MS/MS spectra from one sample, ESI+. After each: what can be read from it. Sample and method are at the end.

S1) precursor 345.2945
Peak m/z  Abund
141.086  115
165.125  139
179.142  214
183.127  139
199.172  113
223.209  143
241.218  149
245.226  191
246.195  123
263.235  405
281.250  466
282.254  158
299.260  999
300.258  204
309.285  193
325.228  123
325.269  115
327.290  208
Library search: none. Formula candidates: C20H41O4+ 0.32. Elutes at 6.7 min.

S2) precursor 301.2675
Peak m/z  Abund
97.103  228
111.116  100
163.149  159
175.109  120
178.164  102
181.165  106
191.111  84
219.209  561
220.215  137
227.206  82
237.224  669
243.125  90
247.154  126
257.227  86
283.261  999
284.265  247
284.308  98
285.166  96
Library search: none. Formula: undetermined. Precursor loses H2O to 283.261. Fragments with one fitting formula: 111.116 C8H15+, 97.103 C7H13+. Elutes at 6.9 min.

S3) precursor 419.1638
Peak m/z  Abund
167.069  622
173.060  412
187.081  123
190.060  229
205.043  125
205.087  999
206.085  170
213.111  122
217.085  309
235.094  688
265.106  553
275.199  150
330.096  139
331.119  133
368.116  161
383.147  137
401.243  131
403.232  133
[M+H]+ of C22H26O8; a weak lead is syringaresinol, COc1cc(C2OCC3C(c4cc(OC)c(O)c(OC)c4)OCC23)cc(OC)c1O or something close to it. Elutes at 3.8 min.
Ranked candidates for C22H26O8 [M+H]+: 0.38 syringaresinol, COc1cc(C2OCC3C(c4cc(OC)c(O)c(OC)c4)OCC23)cc(OC)c1O | 0.62 not listed

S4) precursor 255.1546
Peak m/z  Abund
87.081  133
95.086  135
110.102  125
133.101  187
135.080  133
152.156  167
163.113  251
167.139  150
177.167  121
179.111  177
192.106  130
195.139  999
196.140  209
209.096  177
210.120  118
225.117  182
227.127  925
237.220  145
Tentative composition C12H24NaO4+. Elutes at 4.6 min.

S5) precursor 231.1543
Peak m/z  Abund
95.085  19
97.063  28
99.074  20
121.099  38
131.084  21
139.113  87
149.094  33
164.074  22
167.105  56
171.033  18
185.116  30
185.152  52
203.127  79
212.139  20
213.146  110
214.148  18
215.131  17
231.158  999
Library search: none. Formula: undetermined. Precursor loses H2O to 213.146, CH2O2 to 185.152. Elutes at 4.8 min.

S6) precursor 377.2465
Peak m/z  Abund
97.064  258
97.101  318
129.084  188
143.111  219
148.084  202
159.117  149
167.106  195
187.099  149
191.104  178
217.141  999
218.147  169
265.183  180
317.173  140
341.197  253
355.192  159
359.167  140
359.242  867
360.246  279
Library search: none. Formula: undetermined. Precursor loses H2O to 359.242. Fragments with one fitting formula: 97.101 C7H13+. Elutes at 4.1 min.

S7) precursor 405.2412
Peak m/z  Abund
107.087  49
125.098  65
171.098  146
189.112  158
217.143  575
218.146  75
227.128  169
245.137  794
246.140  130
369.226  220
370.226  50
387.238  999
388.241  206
Tentative composition C20H37O8+. Elutes at 4.3 min.

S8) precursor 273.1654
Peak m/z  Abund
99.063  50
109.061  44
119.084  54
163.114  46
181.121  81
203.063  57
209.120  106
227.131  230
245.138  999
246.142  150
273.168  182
Tentative composition C12H26NaO5+. Elutes at 4.4 min.
Ranked candidates for C12H26O5 [M+Na]+: 0.42 3,6,9,12,15-Pentaoxaheptadecane, CCOCCOCCOCCOCCOCC | 0.58 not listed

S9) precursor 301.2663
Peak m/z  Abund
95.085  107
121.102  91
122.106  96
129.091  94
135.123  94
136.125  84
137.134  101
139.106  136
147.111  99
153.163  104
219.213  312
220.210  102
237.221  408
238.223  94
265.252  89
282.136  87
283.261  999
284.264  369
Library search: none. Formula: undetermined. Fragments with one fitting formula: 153.163 C11H21+, 137.134 C10H17+, 121.102 C9H13+. Elutes at 7.2 min.

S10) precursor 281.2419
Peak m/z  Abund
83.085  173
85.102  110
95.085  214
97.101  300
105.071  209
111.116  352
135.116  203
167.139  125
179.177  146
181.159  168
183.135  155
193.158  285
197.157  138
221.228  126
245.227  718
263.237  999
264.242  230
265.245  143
Ion C18H33O2+, likely [M+H]+ of C18H32O2; structure open. Class: Fatty Acyls. Elutes at 7.2 min.

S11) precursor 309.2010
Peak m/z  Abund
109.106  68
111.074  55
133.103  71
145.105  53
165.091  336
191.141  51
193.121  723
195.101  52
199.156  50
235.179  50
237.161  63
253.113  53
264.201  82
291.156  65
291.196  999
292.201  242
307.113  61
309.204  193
Ion C18H29O4+, likely [M+H]+ of C18H28O4; structure open. This scan alone may not settle the call. Elutes at 5.8 min.

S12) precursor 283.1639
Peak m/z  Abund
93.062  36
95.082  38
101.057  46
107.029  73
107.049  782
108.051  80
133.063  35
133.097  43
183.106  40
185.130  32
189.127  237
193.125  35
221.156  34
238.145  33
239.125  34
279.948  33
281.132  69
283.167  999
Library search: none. Formula candidates: C14H23N2O4+ 0.22. Elutes at 4.5 min.

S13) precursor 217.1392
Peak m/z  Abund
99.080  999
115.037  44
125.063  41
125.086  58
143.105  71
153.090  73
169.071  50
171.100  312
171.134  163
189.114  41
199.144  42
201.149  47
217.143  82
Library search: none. Formula: undetermined. Precursor loses CH2O2 to 171.134, C2H6O to 171.100. Elutes at 4.2 min.

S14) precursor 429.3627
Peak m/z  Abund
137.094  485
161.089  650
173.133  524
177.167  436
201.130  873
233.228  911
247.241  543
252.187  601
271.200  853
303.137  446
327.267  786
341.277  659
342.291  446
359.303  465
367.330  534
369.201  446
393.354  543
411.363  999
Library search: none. Formula candidates: C24H49N2O4+ 0.15. Fragments with one fitting formula: 173.133 C13H17+. Elutes at 7.5 min.

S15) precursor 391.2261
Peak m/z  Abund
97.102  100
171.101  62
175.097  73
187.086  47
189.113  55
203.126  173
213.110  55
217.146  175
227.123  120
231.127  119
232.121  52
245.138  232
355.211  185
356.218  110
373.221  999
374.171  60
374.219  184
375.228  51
Tentative composition C19H35O8+. Elutes at 4.1 min.

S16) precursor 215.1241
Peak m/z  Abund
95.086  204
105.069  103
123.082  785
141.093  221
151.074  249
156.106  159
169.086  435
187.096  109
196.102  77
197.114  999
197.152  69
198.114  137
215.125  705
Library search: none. Formula: undetermined. Precursor loses H2O to 197.114, C2H4 to 187.096. Fragments with one fitting formula: 123.082 C8H11O+. Elutes at 3.9 min.

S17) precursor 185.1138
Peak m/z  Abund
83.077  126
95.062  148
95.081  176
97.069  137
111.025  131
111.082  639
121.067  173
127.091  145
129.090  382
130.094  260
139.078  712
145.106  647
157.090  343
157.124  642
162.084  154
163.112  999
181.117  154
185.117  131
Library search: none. Formula: undetermined. Fragments with one fitting formula: 95.062 C5H7N2+. Elutes at 4.0 min.

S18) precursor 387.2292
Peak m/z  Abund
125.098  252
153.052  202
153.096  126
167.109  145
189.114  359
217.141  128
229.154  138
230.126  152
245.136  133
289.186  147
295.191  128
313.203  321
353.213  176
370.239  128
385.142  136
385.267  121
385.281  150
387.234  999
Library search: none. Formula: undetermined. Fragments with one fitting formula: 125.098 C8H13O+. Elutes at 4.6 min.

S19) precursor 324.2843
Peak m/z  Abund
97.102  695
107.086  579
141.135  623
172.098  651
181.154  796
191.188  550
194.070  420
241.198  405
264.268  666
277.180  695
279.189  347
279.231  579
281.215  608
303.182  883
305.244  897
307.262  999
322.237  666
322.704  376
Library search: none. Formula: undetermined. Precursor loses NH3 to 307.262, C2H7N to 279.231, C2H4O2 to 264.268. Fragments with one fitting formula: 107.086 C8H11+, 97.102 C7H13+. Elutes at 6.5 min.

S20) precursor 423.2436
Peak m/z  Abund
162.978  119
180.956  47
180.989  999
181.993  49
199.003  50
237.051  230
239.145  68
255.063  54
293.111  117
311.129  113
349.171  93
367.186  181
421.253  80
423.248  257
[M+H]+ of C20H39O7P, probably dibutyl 2-dibutoxyphosphorylbutanedioate, CCCCOC(=O)CC(C(=O)OCCCC)P(=O)(OCCCC)OCCCC. Elutes at 6.7 min.
Ranked candidates for C20H39O7P [M+H]+: 0.72 dibutyl 2-dibutoxyphosphorylbutanedioate, CCCCOC(=O)CC(C(=O)OCCCC)P(=O)(OCCCC)OCCCC | 0.28 not listed

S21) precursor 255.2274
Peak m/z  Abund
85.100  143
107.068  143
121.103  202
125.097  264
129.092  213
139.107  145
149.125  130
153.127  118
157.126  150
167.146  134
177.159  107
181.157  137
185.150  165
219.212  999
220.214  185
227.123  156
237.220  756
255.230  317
Tentative composition C16H31O2+. This scan alone may not settle the call. Elutes at 5.8 min.

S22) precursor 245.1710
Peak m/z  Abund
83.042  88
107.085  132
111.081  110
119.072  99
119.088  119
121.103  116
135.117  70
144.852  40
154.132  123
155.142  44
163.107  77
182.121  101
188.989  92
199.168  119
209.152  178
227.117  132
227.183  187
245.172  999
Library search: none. Formula: undetermined. Precursor loses 2 H2O to 209.152, CH2O2 to 199.168. Elutes at 5.1 min.

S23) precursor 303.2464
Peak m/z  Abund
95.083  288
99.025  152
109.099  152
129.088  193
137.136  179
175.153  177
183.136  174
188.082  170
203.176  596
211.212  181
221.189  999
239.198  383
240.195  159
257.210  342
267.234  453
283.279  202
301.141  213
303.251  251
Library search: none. Formula: undetermined. Elutes at 5.9 min.

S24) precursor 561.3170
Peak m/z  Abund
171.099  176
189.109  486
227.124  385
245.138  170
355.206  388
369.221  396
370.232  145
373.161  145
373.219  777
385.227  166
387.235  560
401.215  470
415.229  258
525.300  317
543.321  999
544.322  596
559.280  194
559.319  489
Tentative composition C28H49O11+. Elutes at 5.1 min.

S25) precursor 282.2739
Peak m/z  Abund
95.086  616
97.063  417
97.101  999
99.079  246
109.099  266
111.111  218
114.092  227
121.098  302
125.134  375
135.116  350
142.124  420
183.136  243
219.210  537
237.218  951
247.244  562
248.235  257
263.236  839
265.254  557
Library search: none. Formula: undetermined. Precursor loses C2H7N to 237.218. Elutes at 7.2 min.

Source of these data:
Sample origin: Mus musculus
Mass spectrometer: maXis
Preparation in this study: Mouse samples and SA113 culture extracts (EtOAc/CHCl3 or MeOH) analysed by LC-MS on a maXis qTOF instrument.
Sample: group: G3
Title: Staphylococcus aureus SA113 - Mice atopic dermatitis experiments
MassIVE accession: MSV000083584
